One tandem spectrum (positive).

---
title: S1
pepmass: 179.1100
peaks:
  55.0545: 36  # C4H7+
  56.0580: 3
  69.0700: 25  # C5H9+
  71.0497: 3
  73.0283: 14  # C3H5O2+
  85.0955: 3
  85.9791: 4
  88.0755: 15
  91.9967: 21
  97.1013: 100  # C7H13+ loss of CH6O2S
  111.0207: 13
  114.0372: 14
  115.0414: 51
  120.0278: 4
  120.0555: 5
  121.0285: 4
  138.0554: 24
  146.9621: 5
  147.0459: 5
  155.9331: 4
  161.0598: 4
  161.0997: 30  # C8H17OS+ loss of H2O
  179.1099: 33  # C8H19O2S+ precursor
ID: Tentative composition C8H19O2S+. This spectrum alone may not be enough to confirm it. Confidence 0.82. RT 212 s.
Chance of each structure for C8H18O2S [M+H]+: C[S+]([O-])CCCCCCCO (in silico), p=0.14 | not listed, p=0.86

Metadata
Organism: Arabidopsis thaliana
Acquired on: Q Exactive
Genotype: tt4-2 mutant expressing kava SPS2
Study: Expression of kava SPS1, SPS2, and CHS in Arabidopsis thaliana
